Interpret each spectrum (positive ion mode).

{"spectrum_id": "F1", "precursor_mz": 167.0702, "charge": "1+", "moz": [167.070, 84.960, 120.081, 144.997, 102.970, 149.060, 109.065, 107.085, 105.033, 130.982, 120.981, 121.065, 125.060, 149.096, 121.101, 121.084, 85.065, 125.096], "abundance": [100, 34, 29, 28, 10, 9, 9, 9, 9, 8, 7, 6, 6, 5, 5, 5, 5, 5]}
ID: Precursor loses H2O to 149.060, C2H2O to 125.060, CH2O2 to 121.065. Small ions: 125.060 C7H9O2+, 121.065 C8H9O+, 109.065 C7H9O+, 107.085 C8H11+, 85.065 C5H9O+. Formula: undetermined. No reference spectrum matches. It comes off at 35 s.

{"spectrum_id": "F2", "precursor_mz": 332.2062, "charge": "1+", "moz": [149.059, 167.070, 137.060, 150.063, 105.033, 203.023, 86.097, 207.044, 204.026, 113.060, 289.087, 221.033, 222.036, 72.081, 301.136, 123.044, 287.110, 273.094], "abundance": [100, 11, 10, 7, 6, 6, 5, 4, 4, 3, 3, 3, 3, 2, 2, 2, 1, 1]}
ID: Ion C16H30NO6+, likely [M+NH4]+ of C16H26O6; structure open. A better scan would help confirm this. (p = 0.72). It comes off at 39 s.

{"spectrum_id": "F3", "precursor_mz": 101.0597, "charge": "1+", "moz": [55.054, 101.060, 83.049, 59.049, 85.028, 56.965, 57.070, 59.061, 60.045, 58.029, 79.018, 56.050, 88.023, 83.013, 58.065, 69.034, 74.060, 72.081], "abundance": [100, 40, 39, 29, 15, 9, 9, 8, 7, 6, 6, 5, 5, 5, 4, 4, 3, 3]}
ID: Precursor loses H2O to 83.049, C2H2O to 59.049, CH2O2 to 55.054. [M+H]+ of C5H8O2; probably 5-valerolactone, O=C1CCCCO1 or a near isomer. (p = 0.74). It comes off at 40 s.
Structure candidates for C5H8O2 [M+H]+, most likely first: 25% 5-valerolactone, O=C1CCCCO1 | 4% Gamma-Valerolactone, CC1CCC(=O)O1 | 71% not listed

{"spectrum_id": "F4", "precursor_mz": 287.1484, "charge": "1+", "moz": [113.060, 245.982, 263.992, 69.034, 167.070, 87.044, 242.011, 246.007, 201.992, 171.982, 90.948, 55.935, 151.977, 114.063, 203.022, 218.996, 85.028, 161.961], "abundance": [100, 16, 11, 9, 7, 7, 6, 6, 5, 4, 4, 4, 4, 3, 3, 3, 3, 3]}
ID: Ion C14H23O6+, likely [M+H]+ of C14H22O6; structure open. (p = 0.76). It comes off at 38 s.
Structure candidates for C14H22O6 [M+H]+, most likely first: 44% C=C(C)C(=O)OCCOCCOCCOC(=O)C(=C)C | 56% not listed

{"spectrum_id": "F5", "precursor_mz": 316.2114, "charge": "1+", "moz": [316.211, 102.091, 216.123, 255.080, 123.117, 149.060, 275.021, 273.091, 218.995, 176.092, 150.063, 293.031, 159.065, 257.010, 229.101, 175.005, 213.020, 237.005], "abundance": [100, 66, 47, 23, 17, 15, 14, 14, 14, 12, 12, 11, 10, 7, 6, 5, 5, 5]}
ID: Assigned ions: 216.123 C10H18NO4+, 149.060 C9H9O2+, 123.117 C9H15+, 102.091 C5H12NO+. Ion C16H30NO5+, likely [M+H]+ of C16H29NO5; structure open. (p = 0.82). It comes off at 40 s.
Structure candidates for C16H29NO5 [M+H]+, most likely first: 38% COC(=O)CCC(=O)OCCN1C(C)(C)CC(O)CC1(C)C | 18% C=C(CC(=O)OC)OOCCN1C(C)(C)CC(O)CC1(C)C | 44% not listed

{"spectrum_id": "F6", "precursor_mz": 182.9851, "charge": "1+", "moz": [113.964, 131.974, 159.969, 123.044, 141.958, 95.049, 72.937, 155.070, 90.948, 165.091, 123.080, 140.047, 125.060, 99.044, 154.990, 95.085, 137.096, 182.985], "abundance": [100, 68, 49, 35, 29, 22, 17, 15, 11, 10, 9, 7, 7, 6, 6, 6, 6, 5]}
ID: Likely iron adduct ion: FeC5H7N2O2+. (p = 0.88). It comes off at 37 s.

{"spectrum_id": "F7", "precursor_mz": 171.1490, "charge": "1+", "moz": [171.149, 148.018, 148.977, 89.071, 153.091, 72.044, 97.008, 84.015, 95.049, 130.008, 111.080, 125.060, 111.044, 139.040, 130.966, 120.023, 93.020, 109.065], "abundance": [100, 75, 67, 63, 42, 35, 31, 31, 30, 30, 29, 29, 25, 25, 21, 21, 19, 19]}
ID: Ion formula C9H19N2O+; adduct and structure open. A better scan would help confirm this. Much of the strong signal is not assigned to this ion. It comes off at 35 s.

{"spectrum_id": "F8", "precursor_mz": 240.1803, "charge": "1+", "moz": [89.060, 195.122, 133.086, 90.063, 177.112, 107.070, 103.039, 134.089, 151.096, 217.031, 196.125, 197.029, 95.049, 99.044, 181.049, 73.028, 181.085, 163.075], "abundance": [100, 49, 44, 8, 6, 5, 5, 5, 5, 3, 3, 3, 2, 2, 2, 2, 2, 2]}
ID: Precursor loses C2H7N to 195.122. Fragments: 195.122 C8H19O5+, 177.112 C8H17O4+, 89.060 C4H9O2+. Likely 3,6,9,12-Tetraoxatetradecan-1-ol, CCOCCOCCOCCOCCO (C10H22O5, [M+NH4]+). (p = 0.75). It comes off at 37 s.
Structure candidates for C10H22O5 [M+NH4]+, most likely first: 75% 3,6,9,12-Tetraoxatetradecan-1-ol, CCOCCOCCOCCOCCO | 25% not listed

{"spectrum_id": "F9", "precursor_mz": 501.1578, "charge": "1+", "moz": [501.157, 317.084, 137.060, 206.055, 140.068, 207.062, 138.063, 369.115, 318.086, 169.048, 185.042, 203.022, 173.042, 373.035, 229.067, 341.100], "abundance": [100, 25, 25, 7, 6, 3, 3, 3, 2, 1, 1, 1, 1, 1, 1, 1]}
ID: Precursor loses C5H8O4 to 369.115. [M+Na]+ of C20H30O13; a weak lead is COc1cc(OC)c(OC2OC(COC3OCC(O)(CO)C3O)C(O)C(O)C2O)c(OC)c1 or something close to it. (p = 0.51). It comes off at 39 s.

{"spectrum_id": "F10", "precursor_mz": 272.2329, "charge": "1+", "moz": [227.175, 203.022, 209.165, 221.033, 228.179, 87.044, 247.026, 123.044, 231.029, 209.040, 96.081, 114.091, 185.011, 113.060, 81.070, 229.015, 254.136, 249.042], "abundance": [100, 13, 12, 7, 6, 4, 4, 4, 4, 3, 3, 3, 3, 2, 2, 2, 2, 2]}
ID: Precursor loses C2H7N to 227.175. Ranked ion formulas (unconfirmed): C14H30N3O2+ (score 0.19, explains 57%). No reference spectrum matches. It comes off at 41 s.

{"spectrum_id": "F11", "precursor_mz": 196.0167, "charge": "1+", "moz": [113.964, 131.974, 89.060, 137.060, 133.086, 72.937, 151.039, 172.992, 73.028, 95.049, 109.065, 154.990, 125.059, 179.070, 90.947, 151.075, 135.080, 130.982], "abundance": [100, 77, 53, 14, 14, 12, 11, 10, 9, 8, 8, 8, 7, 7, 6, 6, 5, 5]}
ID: Likely metal adduct ion. (p = 0.68). It comes off at 40 s.

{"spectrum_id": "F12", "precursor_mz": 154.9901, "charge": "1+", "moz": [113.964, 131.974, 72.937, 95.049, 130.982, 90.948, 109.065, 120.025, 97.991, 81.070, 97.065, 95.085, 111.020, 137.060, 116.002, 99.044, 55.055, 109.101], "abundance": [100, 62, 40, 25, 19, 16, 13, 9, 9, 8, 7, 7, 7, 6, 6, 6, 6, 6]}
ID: Likely iron adduct ion: FeC4H7N2O+. (p = 0.89). It comes off at 35 s.

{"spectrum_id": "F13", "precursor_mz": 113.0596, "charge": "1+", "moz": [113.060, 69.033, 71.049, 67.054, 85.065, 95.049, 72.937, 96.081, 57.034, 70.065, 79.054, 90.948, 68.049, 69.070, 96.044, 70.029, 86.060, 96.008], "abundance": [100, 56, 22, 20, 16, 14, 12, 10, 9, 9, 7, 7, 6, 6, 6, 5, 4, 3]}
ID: Precursor loses H2O to 95.049, CO to 85.065, C2H2O to 71.049, CH2O2 to 67.054. Small ions: 95.049 C6H7O+, 85.065 C5H9O+, 71.049 C4H7O+, 69.033 C4H5O+, 67.054 C5H7+. Formula: undetermined. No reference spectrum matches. It comes off at 42 s.

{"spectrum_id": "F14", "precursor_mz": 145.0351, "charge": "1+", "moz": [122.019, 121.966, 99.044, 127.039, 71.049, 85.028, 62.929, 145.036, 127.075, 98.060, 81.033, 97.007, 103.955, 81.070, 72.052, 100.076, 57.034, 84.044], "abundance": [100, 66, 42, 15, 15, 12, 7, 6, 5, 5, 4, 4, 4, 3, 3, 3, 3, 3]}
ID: Small ions: 99.044 C5H7O2+, 85.028 C4H5O2+, 71.049 C4H7O+. Formula: undetermined. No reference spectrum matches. It comes off at 41 s.

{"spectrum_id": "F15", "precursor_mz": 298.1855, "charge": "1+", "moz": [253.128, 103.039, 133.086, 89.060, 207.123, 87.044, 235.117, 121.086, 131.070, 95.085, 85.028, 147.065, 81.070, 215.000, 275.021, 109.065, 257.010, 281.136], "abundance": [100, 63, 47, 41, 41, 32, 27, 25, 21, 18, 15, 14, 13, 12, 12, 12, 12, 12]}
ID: Precursor loses C2H7N to 253.128, C3H9NO2 to 207.123. Tentative composition C12H28NO7+. (p = 0.59). It comes off at 37 s.

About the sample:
Source given for the study: built environment
Mass spectrometer: Q Exactive
Method: C18 positive ESI Q Exactive Plus
Extract: 50% ethanol
Surface location: elevator_floorButton
Setting: research building
Material: plastic surface swab
Data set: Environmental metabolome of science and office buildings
Keywords: built environment
